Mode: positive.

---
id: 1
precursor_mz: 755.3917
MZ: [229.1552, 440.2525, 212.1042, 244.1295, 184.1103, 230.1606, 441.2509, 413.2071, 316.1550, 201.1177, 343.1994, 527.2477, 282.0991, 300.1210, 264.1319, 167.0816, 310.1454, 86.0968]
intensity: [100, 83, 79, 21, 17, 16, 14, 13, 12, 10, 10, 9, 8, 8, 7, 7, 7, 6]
assignment: ["C11H21N2O3+", null, "C9H14N3O3+", null, "C13H14N+", null, null, null, null, null, null, null, null, null, null, "C8H11N2O2+", null, "C5H12N+"]
-> Likely formula C33H54N8O12 ([M+H]+, ion C33H55N8O12+). (p = 0.84). RT 2.5 min.

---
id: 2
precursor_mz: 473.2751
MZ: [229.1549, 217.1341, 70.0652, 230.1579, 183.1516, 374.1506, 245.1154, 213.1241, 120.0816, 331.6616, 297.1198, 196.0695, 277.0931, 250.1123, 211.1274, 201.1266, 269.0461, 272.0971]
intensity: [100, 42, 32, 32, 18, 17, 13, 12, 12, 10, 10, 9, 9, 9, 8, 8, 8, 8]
assignment: ["C11H21N2O3+", "C13H17N2O+", "C4H8N+", null, null, null, null, "C10H17N2O3+", "C8H10N+", null, null, "C8H10N3O3+", "C12H13N4O4+", null, "C7H19N2O5+", "C14H17O+", null, null]
-> Likely formula C25H36N4O5 ([M+H]+, ion C25H37N4O5+). This scan alone may not settle the call. (p = 0.93). RT 2.7 min.
Candidates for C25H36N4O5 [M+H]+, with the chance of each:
- CCC(C)C(NC(=O)C1CCCN1C(=O)C(Cc1ccccc1)NC(=O)C1CCCN1)C(=O)O (in silico), p=0.17
- CC(C)CC(NC(=O)C1CCCN1C(=O)C(Cc1ccccc1)NC(=O)C1CCCN1)C(=O)O (in silico), p=0.03
- not listed, p=0.80

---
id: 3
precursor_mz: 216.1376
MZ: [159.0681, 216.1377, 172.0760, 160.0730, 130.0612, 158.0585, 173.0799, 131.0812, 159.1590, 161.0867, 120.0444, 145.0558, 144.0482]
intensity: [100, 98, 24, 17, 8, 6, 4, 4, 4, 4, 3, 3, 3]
assignment: [null, "C14H18NO+ (precursor)", "C11H10NO+ (C3H8 lost)", null, null, "C10H8NO+ (C4H10 lost)", null, null, null, null, null, null, null]
-> [M+H]+ of C14H17NO; best candidate, uncertain: Pseudane V, CCCCCc1cc(=O)c2ccccc2[nH]1. Likely class: Quinolines and derivatives. (p = 0.54). RT 3.2 min.
Candidates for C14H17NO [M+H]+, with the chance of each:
- Pseudane V, CCCCCc1cc(=O)c2ccccc2[nH]1, p=0.54
- 2-isopentylquinoline-4-one, CC(C)CCc1cc(=O)c2ccccc2[nH]1, p=0.10
- not listed, p=0.36

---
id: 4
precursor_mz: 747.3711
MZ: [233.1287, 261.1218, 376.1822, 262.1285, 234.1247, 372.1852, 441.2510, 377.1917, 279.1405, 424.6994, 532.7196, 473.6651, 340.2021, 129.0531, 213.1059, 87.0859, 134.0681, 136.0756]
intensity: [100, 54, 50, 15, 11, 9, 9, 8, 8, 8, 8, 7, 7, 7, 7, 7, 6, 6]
assignment: ["C13H17N2O2+", null, null, null, "C12H16N3O2+", null, null, null, null, null, null, null, null, null, null, null, null, "C8H10NO+"]
-> Likely formula C39H50N6O9 ([M+H]+, ion C39H51N6O9+). This scan alone may not settle the call. (p = 0.78). RT 3.2 min.

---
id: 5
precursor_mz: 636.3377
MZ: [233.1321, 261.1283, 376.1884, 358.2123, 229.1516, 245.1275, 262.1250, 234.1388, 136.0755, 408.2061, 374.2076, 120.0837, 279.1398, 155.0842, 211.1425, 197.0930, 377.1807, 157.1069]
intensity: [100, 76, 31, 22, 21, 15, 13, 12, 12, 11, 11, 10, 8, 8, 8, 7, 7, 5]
assignment: ["C18H17+", "C19H17O+", null, null, null, "C14H17N2O2+", "C18H16NO+", null, "C8H10NO+", null, null, null, "C19H19O2+", "C12H11+", null, "C9H13N2O3+", "C18H25N4O5+", "C6H13N4O+"]
-> Ion formula probably C34H46N5O7+. (p = 0.53). RT 2.8 min.
Candidates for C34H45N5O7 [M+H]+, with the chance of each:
- CCC(C)C(NC(=O)C1CCCN1C(=O)C(N)Cc1ccc(O)cc1)C(=O)N1CCCC1C(=O)NC(Cc1ccccc1)C(=O)O, p=0.15
- CCC(C)C(NC(=O)C1CCCN1C(=O)C(Cc1ccccc1)NC(=O)C1CCCN1C(=O)C(N)Cc1ccc(O)cc1)C(=O)O, p=0.05
- not listed, p=0.80

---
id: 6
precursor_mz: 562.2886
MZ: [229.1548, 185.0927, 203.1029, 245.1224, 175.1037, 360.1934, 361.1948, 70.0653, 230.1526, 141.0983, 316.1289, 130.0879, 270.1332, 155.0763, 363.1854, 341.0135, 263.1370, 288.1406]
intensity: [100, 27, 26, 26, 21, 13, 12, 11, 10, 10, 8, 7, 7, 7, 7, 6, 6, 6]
assignment: ["C11H21N2O3+", "C8H13N2O3+", "C8H15N2O4+", null, null, null, "C16H29N2O7+", "C4H8N+", null, null, null, "C6H12NO2+", null, null, null, null, null, null]
-> Likely formula C24H43N5O8S ([M+H]+, ion C24H44N5O8S+). This scan alone may not settle the call. (p = 0.80). RT 2.4 min.

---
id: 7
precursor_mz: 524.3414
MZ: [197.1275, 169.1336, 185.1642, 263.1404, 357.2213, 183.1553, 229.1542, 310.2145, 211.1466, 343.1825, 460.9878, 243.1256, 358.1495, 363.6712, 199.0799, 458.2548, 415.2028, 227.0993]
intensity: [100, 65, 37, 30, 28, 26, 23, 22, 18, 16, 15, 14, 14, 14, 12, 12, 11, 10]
assignment: ["C10H17N2O2+", "C9H17N2O+", "C10H21N2O+", null, null, null, "C11H21N2O3+", "C16H28N3O3+", "C16H19+", "C16H27N2O6+", null, "C13H15N4O+", null, null, null, null, null, "C5H15N4O6+"]
-> Likely formula C26H45N5O6 ([M+H]+, ion C26H46N5O6+). This scan alone may not settle the call. (p = 0.79). RT 2.6 min.
Candidates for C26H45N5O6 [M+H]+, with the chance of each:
- CC(C)CC(NC(=O)C(N)C(C)C)C(=O)N1CCCC1C(=O)NC(C(=O)N1CCCC1C(=O)O)C(C)C, p=0.43
- not listed, p=0.57

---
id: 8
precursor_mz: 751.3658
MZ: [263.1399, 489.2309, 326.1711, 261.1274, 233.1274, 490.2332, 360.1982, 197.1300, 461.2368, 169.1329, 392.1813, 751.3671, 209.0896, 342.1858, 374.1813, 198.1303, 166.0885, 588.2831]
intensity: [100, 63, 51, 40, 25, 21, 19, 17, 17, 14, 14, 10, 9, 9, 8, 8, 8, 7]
assignment: [null, null, null, null, "C13H17N2O2+", null, null, "C10H17N2O2+", null, "C9H17N2O+", null, "C38H51N6O10+ (precursor)", null, null, null, null, null, null]
-> [M+H]+ of C38H50N6O10; probably CC(C)C(NC(=O)C1CCCN1C(=O)C(N)Cc1ccc(O)cc1)C(=O)NC(CCC(=O)O)C(=O)N1CCCC1C(=O)NC(Cc1ccccc1)C(=O)O or a near isomer. Likely class: Carboxylic acids and derivatives. (p = 0.76). RT 2.7 min.
Candidates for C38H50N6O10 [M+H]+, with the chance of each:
- CC(C)C(NC(=O)C1CCCN1C(=O)C(N)Cc1ccc(O)cc1)C(=O)NC(CCC(=O)O)C(=O)N1CCCC1C(=O)NC(Cc1ccccc1)C(=O)O, p=0.76
- not listed, p=0.24

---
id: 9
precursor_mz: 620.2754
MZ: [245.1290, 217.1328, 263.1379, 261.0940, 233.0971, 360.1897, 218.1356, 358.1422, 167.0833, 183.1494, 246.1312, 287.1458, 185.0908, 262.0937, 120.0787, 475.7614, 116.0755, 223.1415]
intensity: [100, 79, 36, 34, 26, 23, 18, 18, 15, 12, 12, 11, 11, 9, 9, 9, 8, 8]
assignment: [null, "C13H17N2O+", null, null, null, null, null, null, null, "C10H19N2O+", null, null, "C8H13N2O3+", null, null, null, null, null]
-> Likely formula C29H41N5O8S ([M+H]+, ion C29H42N5O8S+). This scan alone may not settle the call. (p = 0.86). RT 2.7 min.
Candidates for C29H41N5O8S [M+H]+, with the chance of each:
- CSCCC(NC(=O)C(N)CCC(=O)O)C(=O)N1CCCC1C(=O)NC(Cc1ccccc1)C(=O)N1CCCC1C(=O)O (in silico), p=0.17
- not listed, p=0.83

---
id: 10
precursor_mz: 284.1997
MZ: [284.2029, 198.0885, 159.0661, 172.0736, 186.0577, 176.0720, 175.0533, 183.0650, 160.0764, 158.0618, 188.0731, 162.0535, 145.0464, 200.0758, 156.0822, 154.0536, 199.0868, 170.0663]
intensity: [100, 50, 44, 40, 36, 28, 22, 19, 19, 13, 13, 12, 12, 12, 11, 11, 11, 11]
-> Ion formula probably C19H26NO+. Much of the strong signal is not assigned to this ion. RT 4.3 min.

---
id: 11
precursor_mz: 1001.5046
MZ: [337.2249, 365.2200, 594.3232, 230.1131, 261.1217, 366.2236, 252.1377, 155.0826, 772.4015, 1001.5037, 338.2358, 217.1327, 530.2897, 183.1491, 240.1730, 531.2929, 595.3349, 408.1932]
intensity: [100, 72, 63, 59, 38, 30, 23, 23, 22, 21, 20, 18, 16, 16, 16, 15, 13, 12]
assignment: [null, null, null, null, null, null, "C17H18NO+", "C7H11N2O2+", null, "C50H69N10O12+ (precursor)", null, "C13H17N2O+", null, "C10H19N2O+", null, null, null, null]
-> Ion formula probably C50H69N10O12+. (p = 0.59). RT 2.8 min.
Candidates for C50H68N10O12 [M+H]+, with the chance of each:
- CCC(C)C(NC(=O)C1CCCN1C(=O)CNC(=O)C1CCCN1C(=O)C(Cc1ccccc1)NC(=O)C1CCCN1C(=O)C(N)Cc1ccc(O)cc1)C(=O)N1CCCC1C(=O)NC(CC(N)=O)C(=O)O, p=0.21
- not listed, p=0.79

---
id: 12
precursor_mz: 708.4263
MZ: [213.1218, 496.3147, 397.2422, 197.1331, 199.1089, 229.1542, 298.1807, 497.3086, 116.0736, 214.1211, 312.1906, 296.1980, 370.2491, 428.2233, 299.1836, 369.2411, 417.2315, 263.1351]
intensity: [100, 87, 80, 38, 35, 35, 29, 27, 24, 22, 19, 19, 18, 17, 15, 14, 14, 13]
assignment: [null, null, null, "C15H17+", "C9H15N2O3+", "C11H21N2O3+", null, null, null, null, null, null, null, null, null, null, null, "C9H19N4O5+"]
-> Likely formula C34H57N7O9 ([M+H]+, ion C34H58N7O9+). (p = 0.75). RT 2.4 min.
Candidates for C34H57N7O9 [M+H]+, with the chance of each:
- CC(C)C(NC(=O)C(NC(=O)C1CCCN1C(=O)C(N)C(C)O)C(C)C)C(=O)NC(C(=O)N1CCCC1C(=O)N1CCCC1C(=O)O)C(C)C, p=0.38
- not listed, p=0.62

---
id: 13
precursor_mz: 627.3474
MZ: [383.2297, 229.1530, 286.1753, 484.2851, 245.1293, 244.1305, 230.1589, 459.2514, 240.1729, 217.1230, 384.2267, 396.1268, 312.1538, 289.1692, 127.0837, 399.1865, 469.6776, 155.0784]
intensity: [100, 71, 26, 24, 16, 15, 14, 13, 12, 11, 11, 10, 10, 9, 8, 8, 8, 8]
assignment: [null, "C11H21N2O3+", null, "C27H38N3O5+", "C14H17N2O2+", null, null, null, null, "C14H17O2+", null, "C19H18N5O5+", null, null, null, "C17H27N4O7+", null, null]
-> Likely formula C32H46N6O7 ([M+H]+, ion C32H47N6O7+). (p = 0.71). RT 2.9 min.
Candidates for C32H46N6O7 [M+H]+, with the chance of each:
- Isoleucine, L-prolyl-phenylalanyl-prolylglycyl-prolyl-, CCC(C)C(NC(=O)C1CCCN1C(=O)CNC(=O)C1CCCN1C(=O)C(Cc1ccccc1)NC(=O)C1CCCN1)C(=O)O, p=0.38
- not listed, p=0.62

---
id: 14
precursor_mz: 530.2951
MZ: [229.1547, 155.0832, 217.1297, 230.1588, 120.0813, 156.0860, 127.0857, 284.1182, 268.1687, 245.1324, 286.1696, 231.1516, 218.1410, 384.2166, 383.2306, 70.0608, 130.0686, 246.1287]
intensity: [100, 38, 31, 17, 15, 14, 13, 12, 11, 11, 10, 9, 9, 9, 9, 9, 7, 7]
assignment: ["C11H21N2O3+", "C7H11N2O2+", "C8H17N4O3+", null, "C8H10N+", null, "C6H11N2O+", "C19H14N3+", null, "C19H17+", "C8H24N5O6+", "C14H19N2O+", null, null, null, null, null, "C18H16N+"]
-> Tentatively CCC(C)C(NC(=O)C1CCCN1C(=O)CNC(=O)C1CCCN1C(=O)C(N)Cc1ccccc1)C(=O)O or a related isomer (C27H39N5O6, [M+H]+). This scan alone may not settle the call. (p = 0.51). RT 2.5 min.
Candidates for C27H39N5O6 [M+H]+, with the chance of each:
- CCC(C)C(NC(=O)C1CCCN1C(=O)CNC(=O)C1CCCN1C(=O)C(N)Cc1ccccc1)C(=O)O, p=0.29
- CC(C)CC(NC(=O)C1CCCN1C(=O)CNC(=O)C1CCCN1C(=O)C(N)Cc1ccccc1)C(=O)O (in silico), p=0.07
- CCC(C)C(NC(=O)C1CCCN1C(=O)C(Cc1ccccc1)NC(=O)C1CCCN1C(=O)CN)C(=O)O, p=0.03
- not listed, p=0.61

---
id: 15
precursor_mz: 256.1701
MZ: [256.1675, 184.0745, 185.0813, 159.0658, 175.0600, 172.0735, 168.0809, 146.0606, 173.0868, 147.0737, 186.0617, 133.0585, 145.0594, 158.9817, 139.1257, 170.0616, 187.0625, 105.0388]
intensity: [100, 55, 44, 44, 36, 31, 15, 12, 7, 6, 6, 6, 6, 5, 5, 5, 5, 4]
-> Probably not a sample metabolite as such: calcium adduct ion, CaC13H28O2+. (p = 0.65). RT 4.2 min.

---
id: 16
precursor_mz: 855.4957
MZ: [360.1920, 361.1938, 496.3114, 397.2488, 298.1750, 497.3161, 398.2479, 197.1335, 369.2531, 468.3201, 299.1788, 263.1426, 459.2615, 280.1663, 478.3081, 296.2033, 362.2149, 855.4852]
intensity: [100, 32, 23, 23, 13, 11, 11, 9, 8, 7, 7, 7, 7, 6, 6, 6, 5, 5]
assignment: [null, null, null, null, null, null, null, null, null, null, null, "C19H19O+", null, null, null, null, null, null]
-> Ion formula probably C43H67N8O10+. (p = 0.72). RT 3.0 min.
Candidates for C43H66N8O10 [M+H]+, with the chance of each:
- CC(C)C(NC(=O)C(NC(=O)C1CCCN1C(=O)C(N)C(C)O)C(C)C)C(=O)NC(C(=O)N1CCCC1C(=O)N1CCCC1C(=O)NC(Cc1ccccc1)C(=O)O)C(C)C, p=0.16
- not listed, p=0.84

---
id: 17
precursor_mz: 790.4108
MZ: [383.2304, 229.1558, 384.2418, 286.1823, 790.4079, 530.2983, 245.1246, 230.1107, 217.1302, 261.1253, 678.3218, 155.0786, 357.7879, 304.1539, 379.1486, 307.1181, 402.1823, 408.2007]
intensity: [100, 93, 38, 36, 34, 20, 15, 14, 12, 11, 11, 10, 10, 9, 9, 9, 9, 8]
assignment: [null, "C11H21N2O3+", null, null, "C41H56N7O9+ (precursor)", null, "C9H17N4O4+", null, "C8H17N4O3+", null, null, null, null, null, null, null, null, null]
-> Tentatively CCC(C)C(NC(=O)C1CCCN1C(=O)CNC(=O)C1CCCN1C(=O)C(Cc1ccccc1)NC(=O)C1CCCN1C(=O)C(N)Cc1ccc(O)cc1)C(=O)O or a related isomer (C41H55N7O9, [M+H]+). (p = 0.68). RT 2.9 min.
Candidates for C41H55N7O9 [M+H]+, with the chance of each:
- CCC(C)C(NC(=O)C1CCCN1C(=O)CNC(=O)C1CCCN1C(=O)C(Cc1ccccc1)NC(=O)C1CCCN1C(=O)C(N)Cc1ccc(O)cc1)C(=O)O, p=0.68
- not listed, p=0.32

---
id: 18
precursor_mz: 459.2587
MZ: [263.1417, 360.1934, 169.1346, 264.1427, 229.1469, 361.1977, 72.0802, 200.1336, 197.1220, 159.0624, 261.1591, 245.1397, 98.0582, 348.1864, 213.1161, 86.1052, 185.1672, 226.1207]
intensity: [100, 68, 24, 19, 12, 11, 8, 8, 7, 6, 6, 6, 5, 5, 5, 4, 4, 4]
assignment: [null, "C19H26N3O4+ (C5H9NO lost)", "C9H17N2O+", null, "C13H17N4+", null, "C4H10N+", null, "C5H17N4O4+", null, "C15H21N2O2+", null, null, null, null, null, null, null]
-> Ion formula probably C24H35N4O5+. This scan alone may not settle the call. (p = 0.78). RT 2.4 min.
Candidates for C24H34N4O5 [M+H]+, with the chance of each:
- CC(C)C(N)C(=O)N1CCCC1C(=O)N1CCCC1C(=O)NC(Cc1ccccc1)C(=O)O (in silico), p=0.08
- CC(C)C(NC(=O)C1CCCN1)C(=O)N1CCCC1C(=O)NC(Cc1ccccc1)C(=O)O (in silico), p=0.03
- not listed, p=0.89

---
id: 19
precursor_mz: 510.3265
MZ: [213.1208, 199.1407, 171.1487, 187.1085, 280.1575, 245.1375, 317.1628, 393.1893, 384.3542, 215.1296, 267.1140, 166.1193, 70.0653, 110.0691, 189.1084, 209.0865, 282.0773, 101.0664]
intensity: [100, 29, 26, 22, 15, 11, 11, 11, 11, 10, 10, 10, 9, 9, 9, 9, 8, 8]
assignment: [null, null, "C9H19N2O+", "C8H15N2O3+", null, null, null, null, null, null, null, "C5H16N3O3+", "C4H8N+", null, null, "C5H13N4O5+", null, null]
-> Tentatively CC(C)C(N)C(=O)NC(C(=O)NC(C(=O)N1CCCC1C(=O)N1CCCC1C(=O)O)C(C)C)C(C)C or a related isomer (C25H43N5O6, [M+H]+). Likely class: Polypeptides. This scan alone may not settle the call. (p = 0.65). RT 2.5 min.
Candidates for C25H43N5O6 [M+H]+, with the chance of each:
- CC(C)C(N)C(=O)NC(C(=O)NC(C(=O)N1CCCC1C(=O)N1CCCC1C(=O)O)C(C)C)C(C)C, p=0.65
- not listed, p=0.35

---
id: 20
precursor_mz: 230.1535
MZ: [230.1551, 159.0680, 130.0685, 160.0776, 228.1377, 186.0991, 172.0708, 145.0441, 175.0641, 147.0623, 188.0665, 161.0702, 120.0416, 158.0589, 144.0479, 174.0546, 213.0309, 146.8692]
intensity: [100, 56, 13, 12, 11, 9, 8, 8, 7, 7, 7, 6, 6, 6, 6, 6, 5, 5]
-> Likely formula C15H19NO ([M+H]+, ion C15H20NO+). RT 3.5 min.

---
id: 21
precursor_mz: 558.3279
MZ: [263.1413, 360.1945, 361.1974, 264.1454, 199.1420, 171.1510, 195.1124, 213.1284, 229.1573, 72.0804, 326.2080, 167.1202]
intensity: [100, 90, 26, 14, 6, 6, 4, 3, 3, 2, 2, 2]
assignment: [null, "C19H26N3O4+", null, null, null, "C9H19N2O+", "C10H15N2O2+", null, null, null, null, null]
-> [M+H]+ of C29H43N5O6; probably CC(C)C(N)C(=O)NC(C(=O)N1CCCC1C(=O)N1CCCC1C(=O)NC(Cc1ccccc1)C(=O)O)C(C)C or a near isomer. Likely class: Polypeptides. (p = 0.79). RT 2.6 min.
Candidates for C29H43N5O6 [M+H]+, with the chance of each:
- CC(C)C(N)C(=O)NC(C(=O)N1CCCC1C(=O)N1CCCC1C(=O)NC(Cc1ccccc1)C(=O)O)C(C)C, p=0.79
- not listed, p=0.21

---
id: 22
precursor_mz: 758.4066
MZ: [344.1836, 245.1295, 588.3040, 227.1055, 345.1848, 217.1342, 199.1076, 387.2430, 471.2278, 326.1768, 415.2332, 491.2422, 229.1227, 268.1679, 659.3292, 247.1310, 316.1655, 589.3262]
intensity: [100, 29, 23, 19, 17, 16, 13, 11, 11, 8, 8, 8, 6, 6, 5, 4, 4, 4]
assignment: [null, null, null, null, null, "C13H17N2O+", "C9H15N2O3+", null, null, null, null, null, null, null, "C33H47N4O10+ (C4H9N3 lost)", null, "C17H22N3O3+", null]
-> Likely formula C37H55N7O10 ([M+H]+, ion C37H56N7O10+). Likely class: Carboxylic acids and derivatives. (p = 0.85). RT 2.7 min.
Candidates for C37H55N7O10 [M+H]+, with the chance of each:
- CC(NC(=O)C(N)C(C)C)C(=O)N1CCCC1C(=O)NC(Cc1ccccc1)C(=O)N1CCCC1C(=O)NC(CCC(=O)O)C(=O)NC(C(=O)O)C(C)C (in silico), p=0.22
- not listed, p=0.78

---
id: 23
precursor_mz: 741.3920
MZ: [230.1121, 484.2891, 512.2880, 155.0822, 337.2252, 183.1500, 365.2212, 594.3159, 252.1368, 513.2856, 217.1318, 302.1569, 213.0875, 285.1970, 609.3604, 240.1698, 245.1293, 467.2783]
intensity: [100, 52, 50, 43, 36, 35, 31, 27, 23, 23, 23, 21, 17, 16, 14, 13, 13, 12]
assignment: [null, null, null, "C7H11N2O2+", null, "C10H19N2O+", null, null, null, null, null, null, null, null, null, "C12H22N3O2+", null, null]
-> Tentatively CCC(C)C(NC(=O)C1CCCN1C(=O)CNC(=O)C1CCCN1C(=O)C(N)Cc1ccccc1)C(=O)N1CCCC1C(=O)NC(CC(N)=O)C(=O)O or a related isomer (C36H52N8O9, [M+H]+). (p = 0.52). RT 2.6 min.
Candidates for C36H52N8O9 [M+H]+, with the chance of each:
- CCC(C)C(NC(=O)C1CCCN1C(=O)CNC(=O)C1CCCN1C(=O)C(N)Cc1ccccc1)C(=O)N1CCCC1C(=O)NC(CC(N)=O)C(=O)O, p=0.44
- CC(C)CC(NC(=O)C1CCCN1C(=O)CNC(=O)C1CCCN1C(=O)C(N)Cc1ccccc1)C(=O)N1CCCC1C(=O)NC(CC(N)=O)C(=O)O (in silico), p=0.03
- not listed, p=0.53

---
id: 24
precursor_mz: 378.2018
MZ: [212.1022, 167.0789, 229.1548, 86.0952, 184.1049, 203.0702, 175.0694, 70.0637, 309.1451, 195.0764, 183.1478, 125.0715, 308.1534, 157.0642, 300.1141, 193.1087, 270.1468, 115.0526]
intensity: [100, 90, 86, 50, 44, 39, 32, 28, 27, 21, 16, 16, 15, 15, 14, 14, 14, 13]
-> Probably not a sample metabolite as such: magnesium adduct ion, MgC18H30N2O5+. (p = 0.60). RT 2.5 min.

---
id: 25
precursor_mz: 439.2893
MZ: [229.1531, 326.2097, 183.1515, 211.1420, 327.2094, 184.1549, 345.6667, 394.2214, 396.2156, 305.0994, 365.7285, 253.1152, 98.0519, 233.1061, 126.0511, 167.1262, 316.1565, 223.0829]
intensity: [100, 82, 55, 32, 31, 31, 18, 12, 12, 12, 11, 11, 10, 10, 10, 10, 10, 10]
assignment: ["C11H21N2O3+", null, null, null, "C20H27N2O2+", null, null, null, null, null, null, "C12H17N2O4+", null, "C16H13N2+", null, null, null, "C9H11N4O3+"]
-> Likely formula C22H38N4O5 ([M+H]+, ion C22H39N4O5+). This scan alone may not settle the call. (p = 0.81). RT 2.7 min.

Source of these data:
Sample origin: Pseudomonas aeruginosa
MS platform: microTOF LC
Preparation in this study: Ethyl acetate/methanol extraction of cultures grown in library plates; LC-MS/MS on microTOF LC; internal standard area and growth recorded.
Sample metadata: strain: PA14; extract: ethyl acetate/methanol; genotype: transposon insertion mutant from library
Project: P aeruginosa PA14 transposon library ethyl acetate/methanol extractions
